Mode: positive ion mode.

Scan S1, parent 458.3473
mz:441.3210 int:14 [C25H45O6+ (loss of NH3)]
mz:315.1797 int:68 [C16H27O6+]
mz:291.2310 int:15
mz:247.2054 int:14 [C17H27O+]
mz:209.1171 int:18 [C12H17O3+]
mz:177.1120 int:10
mz:165.0909 int:47 [C10H13O2+]
mz:147.0803 int:11 [C10H11O+]
mz:133.0858 int:65
mz:121.0647 int:74 [C8H9O+]
mz:89.0597 int:100
mz:85.1012 int:28 [C6H13+]
mz:71.0857 int:41 [C5H11+]
mz:57.0703 int:20 [C4H9+]
Interpretation: [M+NH4]+ of C25H44O6; a weak lead is CCCCCCCCCc1ccc(OCCOCCOCCOCCOCCO)cc1 or something close to it. Likely class: Benzene and substituted derivatives. Retention time: 6.8 min.
Candidates for C25H44O6 [M+NH4]+, with the chance of each: CCCCCCC(C)(C)c1ccc(OCCOCCOCCOCCOCCO)cc1: 0.28; CCCCCCCCCc1ccc(OCCOCCOCCOCCOCCO)cc1: 0.14; not listed: 0.58

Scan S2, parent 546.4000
mz:403.2325 int:9 [C20H35O8+]
mz:291.2310 int:24 [C19H31O2+]
mz:247.2052 int:19 [C17H27O+]
mz:209.1170 int:9 [C12H17O3+]
mz:177.1121 int:15
mz:165.0909 int:20 [C10H13O2+]
mz:147.0803 int:10 [C10H11O+]
mz:133.0858 int:61
mz:121.0646 int:32 [C8H9O+]
mz:89.0596 int:100
mz:87.0440 int:13 [C4H7O2+]
mz:85.1012 int:24 [C6H13+]
mz:71.0857 int:39 [C5H11+]
mz:57.0703 int:17 [C4H9+]
Interpretation: [M+NH4]+ of C29H52O8; a weak lead is CCCCCCCCCc1ccc(OCCOCCOCCOCCOCCOCCOCCO)cc1 or something close to it. Likely class: Benzene and substituted derivatives. Retention time: 6.7 min.
Candidates for C29H52O8 [M+NH4]+, with the chance of each: CCCCCCCCCc1ccc(OCCOCCOCCOCCOCCOCCOCCO)cc1: 0.22; CCCCCCC(C)(C)c1ccc(OCCOCCOCCOCCOCCOCCOCCO)cc1: 0.18; not listed: 0.60

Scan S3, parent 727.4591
mz:727.4601 int:100 [C37H68NaO12+ precursor]
mz:287.1458 int:5 [C12H24NaO6+]
mz:199.0941 int:7 [C8H16NaO4+]
mz:177.1121 int:5 [C8H17O4+]
mz:171.1378 int:7 [C10H19O2+]
mz:155.0679 int:7 [C6H12NaO3+]
mz:133.0858 int:17
mz:127.0364 int:5 [C4H8NaO3+]
mz:111.0414 int:6 [C4H8NaO2+]
mz:89.0597 int:35 [C4H9O2+]
mz:87.0440 int:10 [C4H7O2+]
mz:73.0650 int:5 [C4H9O+]
mz:71.0858 int:7 [C5H11+]
mz:57.0703 int:7 [C4H9+]
Interpretation: C37H68NaO12+; most likely C37H68O12 as [M+Na]+. No structure assigned. Retention time: 6.7 min.
Candidates for C37H68O12 [M+Na]+, with the chance of each: CCCCCCC(C)(C)c1ccc(OCCOCCOCCOCCOCCOCCOCCOCCOCCOCCOCCO)cc1: 0.14; CCCCCCCCCc1ccc(OCCOCCOCCOCCOCCOCCOCCOCCOCCOCCOCCO)cc1: 0.06; not listed: 0.80

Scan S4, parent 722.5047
mz:291.2312 int:18 [C19H31O2+]
mz:247.2054 int:17 [C17H27O+]
mz:177.1121 int:13 [C8H17O4+]
mz:165.0909 int:7 [C10H13O2+]
mz:149.0960 int:5 [C10H13O+]
mz:147.0803 int:10 [C10H11O+]
mz:133.0858 int:57
mz:131.0703 int:8 [C6H11O3+]
mz:121.0647 int:15 [C8H9O+]
mz:89.0597 int:100 [C4H9O2+]
mz:87.0441 int:25 [C4H7O2+]
mz:85.1012 int:20 [C6H13+]
mz:71.0858 int:32 [C5H11+]
mz:57.0703 int:15 [C4H9+]
Interpretation: [M+NH4]+ of C37H68O12; a weak lead is CCCCCCCCCc1ccc(OCCOCCOCCOCCOCCOCCOCCOCCOCCOCCOCCO)cc1 or something close to it. Retention time: 6.7 min.
Candidates for C37H68O12 [M+NH4]+, with the chance of each: CCCCCCCCCc1ccc(OCCOCCOCCOCCOCCOCCOCCOCCOCCOCCOCCO)cc1: 0.37; CCCCCCC(C)(C)c1ccc(OCCOCCOCCOCCOCCOCCOCCOCCOCCOCCOCCO)cc1: 0.11; CCC(C)CCC(CC)c1ccc(OCCOCCOCCOCCOCCOCCOCCOCCOCCOCCOCCO)cc1: 0.06; not listed: 0.46

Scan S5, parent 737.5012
mz:737.5004 int:18 [C36H74NaO13+ precursor]
mz:447.3464 int:9
mz:177.1124 int:15 [C8H17O4+]
mz:133.0858 int:56
mz:121.0647 int:15 [C8H9O+]
mz:119.0855 int:10 [C9H11+]
mz:93.0699 int:10 [C7H9+]
mz:89.0597 int:100 [C4H9O2+]
mz:87.0441 int:41 [C4H7O2+]
mz:85.1012 int:21 [C6H13+]
mz:81.0699 int:9 [C6H9+]
mz:73.0286 int:23 [C3H5O2+]
mz:71.0857 int:29 [C5H11+]
mz:57.0703 int:15 [C4H9+]
Interpretation: C36H74NaO13+; most likely C36H74O13 as [M+Na]+. No structure assigned. This ion alone may not settle the call. Retention time: 6.9 min.

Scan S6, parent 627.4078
mz:627.4082 int:100 [C32H60NaO10+ precursor]
mz:310.2815 int:11
mz:309.2780 int:37 [C20H37O2+]
mz:227.2005 int:19 [C14H27O2+]
mz:177.1120 int:5 [C8H17O4+]
mz:133.0858 int:22
mz:89.0597 int:39 [C4H9O2+]
mz:87.0441 int:13 [C4H7O2+]
mz:85.1012 int:6 [C6H13+]
mz:83.0855 int:5 [C6H11+]
mz:73.0286 int:6 [C3H5O2+]
mz:71.0858 int:9 [C5H11+]
mz:69.0701 int:5 [C5H9+]
mz:57.0703 int:8 [C4H9+]
Interpretation: [M+Na]+ of C32H60O10; a weak lead is Tween 80, CCCCCCCCC=CCCCCCCCC(=O)OCCOCC(OCCO)C1OCC(OCCO)C1OCCO or something close to it. Retention time: 6.8 min.
Candidates for C32H60O10 [M+Na]+, with the chance of each: Tween 80, CCCCCCCCC=CCCCCCCCC(=O)OCCOCC(OCCO)C1OCC(OCCO)C1OCCO: 0.63; CCCCCCCCC=CCCCCCCCC(=O)OCCOCC(OCCO)C1OC(OCCO)CC1OCCO: 0.04; not listed: 0.33

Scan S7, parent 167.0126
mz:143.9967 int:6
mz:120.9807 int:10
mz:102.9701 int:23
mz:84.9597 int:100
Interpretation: Reads as inorganic or metal-containing ion. Retention time: 6.7 min.

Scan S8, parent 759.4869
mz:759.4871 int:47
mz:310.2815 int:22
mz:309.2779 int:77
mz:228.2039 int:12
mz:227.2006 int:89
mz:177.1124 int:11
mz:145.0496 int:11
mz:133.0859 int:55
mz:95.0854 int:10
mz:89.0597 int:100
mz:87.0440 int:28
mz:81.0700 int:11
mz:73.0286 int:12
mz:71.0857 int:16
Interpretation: Candidate ion formulas, none certain: C40H71O13+ (score 0.53, explains 91%). The first would be C40H70O13 as [M+H]+. If C40H71O13+: assigned ions: 309.2779 C20H37O2+, 227.2006 C14H27O2+, 177.1124 C8H17O4+, 145.0496 C6H9O4+, 95.0854 C7H11+, 89.0597 C4H9O2+, 87.0440 C4H7O2+, 81.0700 C6H9+, 73.0286 C3H5O2+, 71.0857 C5H11+. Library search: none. Retention time: 6.7 min.

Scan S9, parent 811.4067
mz:145.1011 int:58 [C11H13+]
mz:133.1010 int:54
mz:131.0854 int:67 [C10H11+]
mz:121.1011 int:61 [C9H13+]
mz:119.0855 int:77 [C9H11+]
mz:107.0855 int:64 [C8H11+]
mz:105.0699 int:69 [C8H9+]
mz:95.0855 int:83 [C7H11+]
mz:93.0698 int:100 [C7H9+]
mz:91.0542 int:78 [C7H7+]
mz:89.0597 int:65 [C4H9O2+]
mz:81.0700 int:81 [C6H9+]
mz:79.0543 int:73 [C6H7+]
mz:67.0546 int:66 [C5H7+]
Interpretation: C39H64NaO16+; most likely C39H64O16 as [M+Na]+. No structure assigned. This ion alone may not settle the call. Retention time: 6.9 min.

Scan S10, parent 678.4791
mz:291.2312 int:20 [C19H31O2+]
mz:247.2053 int:14 [C17H27O+]
mz:177.1122 int:16 [C8H17O4+]
mz:165.0909 int:9 [C10H13O2+]
mz:149.0960 int:8 [C10H13O+]
mz:147.0804 int:10 [C10H11O+]
mz:133.0858 int:58
mz:131.0703 int:7 [C6H11O3+]
mz:121.0647 int:17 [C8H9O+]
mz:89.0597 int:100 [C4H9O2+]
mz:87.0441 int:23 [C4H7O2+]
mz:85.1012 int:19 [C6H13+]
mz:71.0858 int:30 [C5H11+]
mz:57.0703 int:13 [C4H9+]
Interpretation: [M+NH4]+ of C35H64O11; a weak lead is CCCCCCCCCc1ccc(OCCOCCOCCOCCOCCOCCOCCOCCOCCOCCO)cc1 or something close to it. Retention time: 6.8 min.
Candidates for C35H64O11 [M+NH4]+, with the chance of each: CCCCCCCCCc1ccc(OCCOCCOCCOCCOCCOCCOCCOCCOCCOCCO)cc1: 0.18; CCCCCCC(C)(C)c1ccc(OCCOCCOCCOCCOCCOCCOCCOCCOCCOCCO)cc1: 0.14; CC(C)CC(C)CC(C)c1ccc(OCCOCCOCCOCCOCCOCCOCCOCCOCCOCCO)cc1: 0.06; not listed: 0.62

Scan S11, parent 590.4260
mz:291.2311 int:26 [C19H31O2+]
mz:247.2053 int:20 [C17H27O+]
mz:209.1170 int:5 [C12H17O3+]
mz:177.1121 int:15
mz:165.0910 int:16 [C10H13O2+]
mz:149.0961 int:5 [C10H13O+]
mz:147.0803 int:11 [C10H11O+]
mz:133.0858 int:61
mz:121.0647 int:25 [C8H9O+]
mz:89.0597 int:100
mz:87.0440 int:16 [C4H7O2+]
mz:85.1012 int:20 [C6H13+]
mz:71.0857 int:32 [C5H11+]
mz:57.0703 int:15 [C4H9+]
Interpretation: [M+NH4]+ of C31H56O9; a weak lead is CCCCCCCCCc1ccc(OCCOCCOCCOCCOCCOCCOCCOCCO)cc1 or something close to it. Likely class: Phenol ethers. Retention time: 6.8 min.
Candidates for C31H56O9 [M+NH4]+, with the chance of each: CCCCCCCCCc1ccc(OCCOCCOCCOCCOCCOCCOCCOCCO)cc1: 0.30; CCCCCCC(C)(C)c1ccc(OCCOCCOCCOCCOCCOCCOCCOCCO)cc1: 0.20; not listed: 0.50

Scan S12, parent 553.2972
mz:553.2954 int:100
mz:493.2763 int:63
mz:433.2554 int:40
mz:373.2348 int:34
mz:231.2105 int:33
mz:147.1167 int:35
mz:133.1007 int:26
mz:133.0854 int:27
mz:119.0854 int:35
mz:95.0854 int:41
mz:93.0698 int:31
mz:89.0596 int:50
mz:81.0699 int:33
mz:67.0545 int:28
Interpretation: Losses from the precursor: C2H4O2 to 493.2763, C6H12O6 to 373.2348. Small ions: 147.1167 C11H15+, 119.0854 C9H11+, 95.0854 C7H11+, 93.0698 C7H9+, 89.0596 C4H9O2+, 81.0699 C6H9+, 67.0545 C5H7+. Commonly read as 89.0596 (polyethylene glycol unit), though other structures fit. Candidate ion formulas, none certain: C27H46NaO10+ (score 0.28, explains 100%). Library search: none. Retention time: 6.8 min.

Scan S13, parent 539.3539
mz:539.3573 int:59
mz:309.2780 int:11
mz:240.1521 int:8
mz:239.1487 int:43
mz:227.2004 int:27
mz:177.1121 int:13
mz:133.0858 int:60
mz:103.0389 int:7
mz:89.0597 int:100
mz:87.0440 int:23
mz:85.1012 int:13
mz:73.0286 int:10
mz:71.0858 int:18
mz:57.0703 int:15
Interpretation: Small ions: 103.0389 C4H7O3+, 89.0597 C4H9O2+, 87.0440 C4H7O2+, 85.1012 C6H13+, 73.0286 C3H5O2+, 71.0858 C5H11+, 57.0703 C4H9+. Commonly read as 89.0597 (polyethylene glycol unit), though other structures fit. Candidate ion formulas, none certain: C25H51N2O10+ (score 0.22, explains 87%). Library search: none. Retention time: 6.8 min.

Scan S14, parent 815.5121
mz:815.5134 int:100 [C41H76NaO14+ precursor]
mz:287.1460 int:10 [C12H24NaO6+]
mz:271.1518 int:9 [C12H24NaO5+]
mz:243.1203 int:8 [C10H20NaO5+]
mz:215.0897 int:6 [C8H16NaO5+]
mz:199.1688 int:9 [C12H23O2+]
mz:199.0940 int:15 [C8H16NaO4+]
mz:171.0627 int:11 [C6H12NaO4+]
mz:155.0679 int:13 [C6H12NaO3+]
mz:133.0860 int:15
mz:111.0415 int:15 [C4H8NaO2+]
mz:89.0597 int:29 [C4H9O2+]
mz:87.0442 int:10 [C4H7O2+]
mz:71.0859 int:6 [C5H11+]
Interpretation: [M+Na]+ of C41H76O14; a weak lead is CCCCCCCCCc1ccc(OCCOCCOCCOCCOCCOCCOCCOCCOCCOCCOCCOCCOCCO)cc1 or something close to it. Retention time: 6.7 min.
Candidates for C41H76O14 [M+Na]+, with the chance of each: CCCCCCCCCc1ccc(OCCOCCOCCOCCOCCOCCOCCOCCOCCOCCOCCOCCOCCO)cc1: 0.32; CCCCCCC(C)(C)c1ccc(OCCOCCOCCOCCOCCOCCOCCOCCOCCOCCOCCOCCOCCO)cc1: 0.10; not listed: 0.58

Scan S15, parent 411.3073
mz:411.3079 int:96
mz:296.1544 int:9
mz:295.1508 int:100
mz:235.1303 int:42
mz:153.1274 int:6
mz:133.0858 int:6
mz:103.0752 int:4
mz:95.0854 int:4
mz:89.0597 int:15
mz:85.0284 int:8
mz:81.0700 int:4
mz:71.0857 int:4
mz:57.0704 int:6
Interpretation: Ion formula probably C22H44NaO5+. This ion alone may not settle the call. Some main peaks are unassigned, so the spectrum may be mixed. Retention time: 6.8 min.

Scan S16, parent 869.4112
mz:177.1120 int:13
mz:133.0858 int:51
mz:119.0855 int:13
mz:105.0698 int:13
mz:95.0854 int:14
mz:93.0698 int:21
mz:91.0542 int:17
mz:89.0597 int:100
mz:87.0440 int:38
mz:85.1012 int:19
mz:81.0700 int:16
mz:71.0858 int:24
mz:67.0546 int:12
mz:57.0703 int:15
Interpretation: Small ions: 119.0855 C9H11+, 105.0698 C8H9+, 95.0854 C7H11+, 93.0698 C7H9+, 91.0542 C7H7+, 89.0597 C4H9O2+, 87.0440 C4H7O2+, 85.1012 C6H13+, 81.0700 C6H9+, 71.0858 C5H11+, 67.0546 C5H7+, 57.0703 C4H9+. Commonly read as 91.0542 (benzyl or tropylium), 89.0597 (polyethylene glycol unit), though other structures fit. No formula scored well. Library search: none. Retention time: 6.9 min.

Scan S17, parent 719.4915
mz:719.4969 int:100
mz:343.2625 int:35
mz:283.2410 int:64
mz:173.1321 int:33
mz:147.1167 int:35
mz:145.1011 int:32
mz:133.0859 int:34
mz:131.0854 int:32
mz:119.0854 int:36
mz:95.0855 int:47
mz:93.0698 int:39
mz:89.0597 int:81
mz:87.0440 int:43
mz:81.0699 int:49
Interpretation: Small ions: 173.1321 C13H17+, 147.1167 C11H15+, 145.1011 C11H13+, 131.0854 C10H11+, 119.0854 C9H11+, 95.0855 C7H11+, 93.0698 C7H9+, 89.0597 C4H9O2+, 87.0440 C4H7O2+, 81.0699 C6H9+. Commonly read as 89.0597 (polyethylene glycol unit), though other structures fit. Candidate ion formulas, none certain: C38H71O12+ (score 0.28, explains 100%). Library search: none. Retention time: 6.8 min.

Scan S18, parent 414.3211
mz:397.2946 int:7 [C23H41O5+ (loss of NH3)]
mz:291.2309 int:6
mz:271.1535 int:100 [C14H23O5+]
mz:209.1171 int:15 [C12H17O3+]
mz:177.1121 int:8
mz:165.0910 int:51 [C10H13O2+]
mz:147.0804 int:7 [C10H11O+]
mz:133.0858 int:35
mz:121.0647 int:82 [C8H9O+]
mz:93.0699 int:9 [C7H9+]
mz:89.0597 int:76
mz:85.1012 int:28 [C6H13+]
mz:71.0858 int:46 [C5H11+]
mz:57.0703 int:20 [C4H9+]
Interpretation: [M+NH4]+ of C23H40O5; a weak lead is nonoxynol 4, CCCCCCCCCc1ccc(OCCOCCOCCOCCO)cc1 or something close to it. Retention time: 6.8 min.
Candidates for C23H40O5 [M+NH4]+, with the chance of each: CCCCCCC(C)(C)c1ccc(OCCOCCOCCOCCO)cc1: 0.30; nonoxynol 4, CCCCCCCCCc1ccc(OCCOCCOCCOCCO)cc1: 0.19; not listed: 0.51

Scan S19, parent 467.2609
mz:467.2607 int:100 [C23H40NaO8+ precursor]
mz:407.2402 int:66 [C21H36NaO6+ (loss of C2H4O2)]
mz:347.2192 int:34 [C19H32NaO4+]
mz:228.2038 int:11
mz:227.2006 int:22 [C14H27O2+]
mz:205.1949 int:19 [C15H25+]
mz:149.1324 int:18 [C11H17+]
mz:135.1167 int:21 [C10H15+]
mz:121.1011 int:19 [C9H13+]
mz:109.1011 int:14 [C8H13+]
mz:107.0854 int:15 [C8H11+]
mz:95.0854 int:21 [C7H11+]
mz:93.0698 int:16 [C7H9+]
mz:81.0699 int:18 [C6H9+]
Interpretation: Ion formula probably C23H40NaO8+. Retention time: 6.7 min.

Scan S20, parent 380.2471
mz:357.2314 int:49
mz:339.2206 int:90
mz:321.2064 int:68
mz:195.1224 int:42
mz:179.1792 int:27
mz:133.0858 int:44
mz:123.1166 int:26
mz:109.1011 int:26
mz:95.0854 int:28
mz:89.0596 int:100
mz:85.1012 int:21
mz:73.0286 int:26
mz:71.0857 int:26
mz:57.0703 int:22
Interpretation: Small ions: 123.1166 C9H15+, 109.1011 C8H13+, 95.0854 C7H11+, 89.0596 C4H9O2+, 85.1012 C6H13+, 73.0286 C3H5O2+, 71.0857 C5H11+, 57.0703 C4H9+. Commonly read as 89.0596 (polyethylene glycol unit), though other structures fit. No formula scored well. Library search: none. Retention time: 6.9 min.

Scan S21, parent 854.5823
mz:447.3467 int:5 [C28H47O4+]
mz:291.2312 int:16 [C19H31O2+]
mz:247.2053 int:17 [C17H27O+]
mz:177.1122 int:12 [C8H17O4+]
mz:149.0961 int:7 [C10H13O+]
mz:147.0804 int:9 [C10H11O+]
mz:133.0859 int:57
mz:131.0703 int:9 [C6H11O3+]
mz:121.0647 int:12 [C8H9O+]
mz:89.0597 int:100 [C4H9O2+]
mz:87.0441 int:33 [C4H7O2+]
mz:85.1012 int:17 [C6H13+]
mz:71.0858 int:28 [C5H11+]
mz:57.0703 int:14 [C4H9+]
Interpretation: [M+NH4]+ of C43H80O15; a weak lead is CCCCCCCCCc1ccc(OCCOCCOCCOCCOCCOCCOCCOCCOCCOCCOCCOCCOCCOCCO)cc1 or something close to it. Retention time: 6.7 min.
Candidates for C43H80O15 [M+NH4]+, with the chance of each: CCCCCCCCCc1ccc(OCCOCCOCCOCCOCCOCCOCCOCCOCCOCCOCCOCCOCCOCCO)cc1: 0.33; CCC(C)CCC(CC)c1ccc(OCCOCCOCCOCCOCCOCCOCCOCCOCCOCCOCCOCCOCCOCCO)cc1: 0.06; CCCCCCC(C)(C)c1ccc(OCCOCCOCCOCCOCCOCCOCCOCCOCCOCCOCCOCCOCCOCCO)cc1: 0.04; not listed: 0.57

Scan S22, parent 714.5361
mz:309.2779 int:55 [C20H37O2+]
mz:215.1280 int:14 [C11H19O4+]
mz:200.1724 int:17
mz:199.1691 int:33 [C12H23O2+]
mz:157.1223 int:46 [C9H17O2+]
mz:133.0858 int:28
mz:115.0753 int:20 [C6H11O2+]
mz:99.0804 int:19 [C6H11O+]
mz:89.0597 int:51 [C4H9O2+]
mz:87.0440 int:20 [C4H7O2+]
mz:73.0286 int:15 [C3H5O2+]
mz:71.0858 int:12 [C5H11+]
mz:59.0495 int:29 [C3H7O+]
mz:57.0339 int:100 [C3H5O+]
Interpretation: C36H76NO12+; most likely C36H72O12 as [M+NH4]+. No structure assigned. Retention time: 6.8 min.
Candidates for C36H72O12 [M+NH4]+, with the chance of each: C=CCOC(C)COC(C)COC(C)COC(C)COC(C)COC(C)COC(C)COC(C)COC(C)COC(C)COC(C)CO (in silico): 0.05; C=CCOCC(C)OCC(C)OCC(C)OCC(C)OCC(C)OCC(C)OCC(C)OCC(C)OCC(C)OCC(C)OCC(C)O (in silico): 0.05; not listed: 0.90

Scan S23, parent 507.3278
mz:507.3300 int:100 [C27H48NaO7+ precursor]
mz:447.2740 int:2
mz:228.2041 int:3
mz:227.2005 int:21 [C14H27O2+]
mz:155.0678 int:2 [C6H12NaO3+]
mz:133.0857 int:4
mz:127.0366 int:2 [C4H8NaO3+]
mz:95.0854 int:2 [C7H11+]
mz:89.0597 int:8
mz:87.0441 int:3 [C4H7O2+]
mz:85.1011 int:2 [C6H13+]
mz:73.0286 int:8 [C3H5O2+]
mz:71.0857 int:3 [C5H11+]
mz:57.0703 int:3 [C4H9+]
Interpretation: C27H48NaO7+; most likely C27H48O7 as [M+Na]+. No structure assigned. A better scan would help confirm this. Retention time: 6.9 min.
Candidates for C27H48O7 [M+Na]+, with the chance of each: CCCCCCC(C)(C)c1ccc(OCCOCCOCCOCCOCCOCCO)cc1: 0.28; CCCCCCCCCc1ccc(OCCOCCOCCOCCOCCOCCO)cc1: 0.05; not listed: 0.67

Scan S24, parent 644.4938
mz:177.1119 int:13 [C8H17O4+]
mz:133.0858 int:47
mz:117.0909 int:7 [C6H13O2+]
mz:89.0597 int:100 [C4H9O2+]
mz:87.0440 int:8 [C4H7O2+]
mz:85.1012 int:17 [C6H13+]
mz:73.0650 int:9 [C4H9O+]
mz:71.0857 int:24 [C5H11+]
mz:57.0703 int:27 [C4H9+]
Interpretation: [M+NH4]+ of C32H66O11; a weak lead is CCCCCCCCCCCCOCCOCCOCCOCCOCCOCCOCCOCCOCCOCCO or something close to it. Likely class: Organooxygen compounds. Retention time: 6.9 min.
Candidates for C32H66O11 [M+NH4]+, with the chance of each: CCCCCCCCCCCCOCCOCCOCCOCCOCCOCCOCCOCCOCCOCCO: 0.54; not listed: 0.46

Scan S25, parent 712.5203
mz:326.2765 int:8
mz:325.2732 int:100 [C20H37O3+]
mz:323.2574 int:6 [C20H35O3+]
mz:185.1171 int:5 [C10H17O3+]
mz:177.1119 int:4 [C8H17O4+]
mz:133.0858 int:15
mz:89.0596 int:27 [C4H9O2+]
mz:87.0440 int:5 [C4H7O2+]
mz:69.0701 int:5 [C5H9+]
Interpretation: C36H74NO12+; most likely C36H70O12 as [M+NH4]+. No structure assigned. Retention time: 6.9 min.

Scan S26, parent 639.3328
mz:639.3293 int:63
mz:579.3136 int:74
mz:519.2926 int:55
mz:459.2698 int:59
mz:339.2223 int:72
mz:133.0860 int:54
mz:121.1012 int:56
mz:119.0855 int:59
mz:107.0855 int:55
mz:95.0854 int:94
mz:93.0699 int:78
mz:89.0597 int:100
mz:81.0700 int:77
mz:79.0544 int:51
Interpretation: Losses from the precursor: C2H4O2 to 579.3136, C6H12O6 to 459.2698. Small ions: 121.1012 C9H13+, 119.0855 C9H11+, 107.0855 C8H11+, 95.0854 C7H11+, 93.0699 C7H9+, 89.0597 C4H9O2+, 81.0700 C6H9+, 79.0544 C6H7+. Commonly read as 89.0597 (polyethylene glycol unit), though other structures fit. No formula scored well. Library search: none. Retention time: 6.8 min.

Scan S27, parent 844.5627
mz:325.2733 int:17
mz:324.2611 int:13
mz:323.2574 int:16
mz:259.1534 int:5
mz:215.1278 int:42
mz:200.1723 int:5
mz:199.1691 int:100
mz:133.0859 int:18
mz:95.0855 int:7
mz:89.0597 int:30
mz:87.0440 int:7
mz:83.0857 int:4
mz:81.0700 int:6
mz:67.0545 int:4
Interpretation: Small ions: 95.0855 C7H11+, 89.0597 C4H9O2+, 87.0440 C4H7O2+, 81.0700 C6H9+. Commonly read as 89.0597 (polyethylene glycol unit), though other structures fit. No formula scored well. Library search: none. Retention time: 6.8 min.

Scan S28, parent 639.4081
mz:639.4104 int:100 [C35H59O10+ precursor]
mz:579.3143 int:4
mz:519.2899 int:4
mz:459.2714 int:4
mz:399.2492 int:4
mz:199.0935 int:4
mz:133.0858 int:7
mz:119.0853 int:3 [C9H11+]
mz:111.0416 int:4
mz:95.0855 int:5 [C7H11+]
mz:93.0699 int:4 [C7H9+]
mz:89.0597 int:14
mz:81.0700 int:4 [C6H9+]
mz:71.0858 int:3 [C5H11+]
Interpretation: Ion formula probably C35H59O10+. A better scan would help confirm this. Retention time: 6.7 min.

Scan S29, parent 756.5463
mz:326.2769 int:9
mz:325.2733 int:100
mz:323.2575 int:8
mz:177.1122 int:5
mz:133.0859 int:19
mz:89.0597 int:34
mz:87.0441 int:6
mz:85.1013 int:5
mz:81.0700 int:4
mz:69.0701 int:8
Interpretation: Candidate ion formulas, none certain: C38H78NO13+ (score 0.54, explains 95%). If C38H78NO13+: fragment formulas: 325.2733 C20H37O3+, 323.2575 C20H35O3+, 177.1122 C8H17O4+, 89.0597 C4H9O2+, 87.0441 C4H7O2+, 85.1013 C6H13+, 81.0700 C6H9+, 69.0701 C5H9+. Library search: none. Retention time: 6.9 min.

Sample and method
Species: Homo sapiens
Mass spectrometer: Q Exactive
Study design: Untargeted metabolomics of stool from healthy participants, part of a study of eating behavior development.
Material: stool
Extract: ethanol-water (9:1)
Method: C18 RP-UHPLC, Q Exactive, positive mode
Clinical group: healthy
Study: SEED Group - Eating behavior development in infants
